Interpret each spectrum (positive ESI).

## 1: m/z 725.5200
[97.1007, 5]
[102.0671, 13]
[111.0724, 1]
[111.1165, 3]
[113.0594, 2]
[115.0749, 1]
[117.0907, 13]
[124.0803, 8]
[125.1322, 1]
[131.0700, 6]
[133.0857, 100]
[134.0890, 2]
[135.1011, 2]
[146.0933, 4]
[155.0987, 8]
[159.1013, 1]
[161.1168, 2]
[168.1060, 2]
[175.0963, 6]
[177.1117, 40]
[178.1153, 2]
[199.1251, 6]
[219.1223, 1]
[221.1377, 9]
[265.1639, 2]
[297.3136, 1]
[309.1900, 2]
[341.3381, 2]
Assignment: Low-mass fragments fit 133.0857 C6H13O3+, 131.0700 C6H11O3+, 117.0907 C6H13O2+. Elutes at 10.0 min.

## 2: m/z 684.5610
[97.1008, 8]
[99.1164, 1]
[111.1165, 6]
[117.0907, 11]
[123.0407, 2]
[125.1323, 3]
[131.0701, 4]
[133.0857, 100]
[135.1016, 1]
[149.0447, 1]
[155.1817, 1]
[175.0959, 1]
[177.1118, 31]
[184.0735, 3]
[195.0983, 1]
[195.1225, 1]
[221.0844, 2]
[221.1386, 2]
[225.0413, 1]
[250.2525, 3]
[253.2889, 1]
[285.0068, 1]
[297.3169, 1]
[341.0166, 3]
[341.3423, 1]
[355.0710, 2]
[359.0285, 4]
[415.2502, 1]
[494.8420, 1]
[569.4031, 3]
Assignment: [M+NH4]+ of C36H74O10; a weak lead is CCCCCCCCCCCCCCCCCCOCCOCCOCCOCCOCCOCCOCCOCCOCCO or something close to it. Confidence 0.62. Elutes at 12.5 min.
Fragment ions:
- 97.1008: C7H13+
- 111.1165: C8H15+
- 117.0907: C6H13O2+
- 131.0701: C6H11O3+
Ranked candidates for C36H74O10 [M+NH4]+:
- CCCCCCCCCCCCCCCCCCOCCOCCOCCOCCOCCOCCOCCOCCOCCO 62%
- not listed 38%

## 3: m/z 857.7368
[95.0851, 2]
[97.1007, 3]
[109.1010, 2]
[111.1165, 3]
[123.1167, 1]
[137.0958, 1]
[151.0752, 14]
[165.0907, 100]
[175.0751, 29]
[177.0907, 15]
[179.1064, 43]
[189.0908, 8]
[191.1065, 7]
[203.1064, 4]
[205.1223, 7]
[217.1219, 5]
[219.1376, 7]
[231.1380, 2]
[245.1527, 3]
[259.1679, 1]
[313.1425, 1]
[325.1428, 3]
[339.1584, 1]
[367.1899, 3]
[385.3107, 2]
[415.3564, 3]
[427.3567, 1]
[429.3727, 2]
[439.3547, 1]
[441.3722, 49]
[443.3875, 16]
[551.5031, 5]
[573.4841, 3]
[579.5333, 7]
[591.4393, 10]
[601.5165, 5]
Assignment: Low-mass fragments fit 165.0907 C10H13O2+, 151.0752 C9H11O2+. Elutes at 29.0 min.

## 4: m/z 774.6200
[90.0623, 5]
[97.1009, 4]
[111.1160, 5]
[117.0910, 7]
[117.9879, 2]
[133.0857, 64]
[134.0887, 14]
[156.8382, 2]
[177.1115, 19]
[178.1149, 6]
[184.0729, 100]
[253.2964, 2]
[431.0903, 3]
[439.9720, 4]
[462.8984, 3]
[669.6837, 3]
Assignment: Low-mass fragments fit 133.0857 C6H13O3+, 117.0910 C6H13O2+. Elutes at 12.0 min.

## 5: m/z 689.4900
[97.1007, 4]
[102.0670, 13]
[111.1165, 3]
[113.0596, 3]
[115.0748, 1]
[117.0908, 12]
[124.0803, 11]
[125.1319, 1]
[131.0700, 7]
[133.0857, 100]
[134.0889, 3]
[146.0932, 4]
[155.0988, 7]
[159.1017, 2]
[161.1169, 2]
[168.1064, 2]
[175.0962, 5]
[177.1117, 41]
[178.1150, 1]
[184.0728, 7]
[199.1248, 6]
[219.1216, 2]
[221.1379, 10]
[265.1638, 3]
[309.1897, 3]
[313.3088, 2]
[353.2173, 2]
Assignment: Low-mass fragments fit 133.0857 C6H13O3+, 131.0700 C6H11O3+, 117.0908 C6H13O2+. Elutes at 8.5 min.

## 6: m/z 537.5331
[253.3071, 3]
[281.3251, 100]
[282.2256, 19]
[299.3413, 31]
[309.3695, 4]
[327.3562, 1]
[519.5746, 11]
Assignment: Composition C34H69N2O2+; not identified further. This scan alone may not settle the call. Much of the strong signal is not assigned to this ion. Elutes at 21.5 min.

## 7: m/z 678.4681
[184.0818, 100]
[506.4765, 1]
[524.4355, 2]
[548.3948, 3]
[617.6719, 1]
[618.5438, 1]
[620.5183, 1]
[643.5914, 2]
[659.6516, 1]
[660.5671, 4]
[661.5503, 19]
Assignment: Formula candidates: C35H69NO9P+, score 0.36. Elutes at 10.0 min.

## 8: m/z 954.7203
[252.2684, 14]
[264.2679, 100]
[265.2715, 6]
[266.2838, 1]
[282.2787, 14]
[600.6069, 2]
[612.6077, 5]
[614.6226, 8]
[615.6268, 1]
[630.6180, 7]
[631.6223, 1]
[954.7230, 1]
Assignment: A weak lead: Hex2Cer 42:2;O2, C54H101NO13, [M+H-H2O]+. Confidence 0.60. Elutes at 23.1 min.
Fragment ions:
- 252.2684: C17H34N+
- 264.2679: C18H34N+
- 282.2787: C18H36NO+
- 612.6077: C42H78NO+
- 614.6226: C42H80NO+
- 630.6180: C42H80NO2+
- 954.7230: C54H100NO12+ precursor

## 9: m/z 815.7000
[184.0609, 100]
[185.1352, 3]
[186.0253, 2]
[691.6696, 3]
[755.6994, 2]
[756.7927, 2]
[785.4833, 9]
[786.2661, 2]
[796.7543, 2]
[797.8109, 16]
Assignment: Composition C47H96N2O6P+; not identified further. This scan alone may not settle the call. Elutes at 23.7 min.

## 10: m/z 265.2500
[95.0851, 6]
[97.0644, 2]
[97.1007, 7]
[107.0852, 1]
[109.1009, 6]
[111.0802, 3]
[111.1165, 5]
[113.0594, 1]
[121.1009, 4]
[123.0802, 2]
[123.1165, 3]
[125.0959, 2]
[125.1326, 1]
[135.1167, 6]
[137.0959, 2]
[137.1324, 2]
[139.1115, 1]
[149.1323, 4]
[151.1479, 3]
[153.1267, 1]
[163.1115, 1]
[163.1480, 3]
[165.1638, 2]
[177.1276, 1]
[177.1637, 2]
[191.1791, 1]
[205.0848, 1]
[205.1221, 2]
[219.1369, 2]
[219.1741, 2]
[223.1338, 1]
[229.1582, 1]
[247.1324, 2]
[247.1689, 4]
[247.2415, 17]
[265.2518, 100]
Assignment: Low-mass fragments fit 153.1267 C10H17O+. Elutes at 9.8 min.

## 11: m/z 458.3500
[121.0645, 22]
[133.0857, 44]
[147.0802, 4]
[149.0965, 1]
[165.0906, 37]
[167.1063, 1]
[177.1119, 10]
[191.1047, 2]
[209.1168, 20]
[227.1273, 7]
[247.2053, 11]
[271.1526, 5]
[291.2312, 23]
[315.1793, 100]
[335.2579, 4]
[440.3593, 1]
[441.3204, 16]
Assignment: Low-mass fragments fit 133.0857 C6H13O3+, 121.0645 C8H9O+. Elutes at 7.0 min.

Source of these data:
Organism: Homo sapiens
MS platform: LTQ Velos ETD
Sample: material: blood plasma; method: LC-MS/MS lipidomics positive mode; clinical group: reference population, no known metabolic disease
Dataset: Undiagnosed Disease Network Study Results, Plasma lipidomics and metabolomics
